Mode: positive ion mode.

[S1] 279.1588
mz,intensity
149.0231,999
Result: [M+H]+ of C16H22O4; a weak lead is Dibutyl phthalate, CCCCOC(=O)c1ccccc1C(=O)OCCCC or something close to it. Likely class: Benzene and substituted derivatives. tR 73.1 min.
Chance of each structure for C16H22O4 [M+H]+: Dibutyl phthalate, CCCCOC(=O)c1ccccc1C(=O)OCCCC: 52% | Diisobutyl phthalate, CC(C)COC(=O)c1ccccc1C(=O)OCC(C)C: 7% | MEHP, CCCCC(CC)COC(=O)c1ccccc1C(=O)O: 5% | other: 36%
Annotated peaks: m/z 149.0231 C8H5O3+

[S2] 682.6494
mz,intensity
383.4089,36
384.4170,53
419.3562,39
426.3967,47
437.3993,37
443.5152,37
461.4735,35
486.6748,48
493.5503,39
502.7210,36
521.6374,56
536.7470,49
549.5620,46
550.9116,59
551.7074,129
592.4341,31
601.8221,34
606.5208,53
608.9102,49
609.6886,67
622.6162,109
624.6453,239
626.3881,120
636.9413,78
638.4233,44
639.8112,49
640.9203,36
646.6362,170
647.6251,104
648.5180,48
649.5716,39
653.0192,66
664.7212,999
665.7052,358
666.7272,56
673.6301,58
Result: Best ion formula, uncertain: C46H84NO2+. A better scan would help confirm this. tR 73.2 min.

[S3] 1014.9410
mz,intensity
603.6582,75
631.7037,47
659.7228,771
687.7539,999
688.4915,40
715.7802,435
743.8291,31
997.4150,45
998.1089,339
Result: Best ion formula, uncertain: C65H124NO6+. A better scan would help confirm this. tR 73.2 min.

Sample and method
Organism: Homo sapiens
Mass spectrometer: LTQ Orbitrap Velos
Preparation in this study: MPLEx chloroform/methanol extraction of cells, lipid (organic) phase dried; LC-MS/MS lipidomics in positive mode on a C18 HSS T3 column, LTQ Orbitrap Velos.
Run details: method: lipidomics LC-MS/MS, HSST3 column, positive mode; treatment: mock infection (control); time: 36 h; material: primary lung fibroblasts
Data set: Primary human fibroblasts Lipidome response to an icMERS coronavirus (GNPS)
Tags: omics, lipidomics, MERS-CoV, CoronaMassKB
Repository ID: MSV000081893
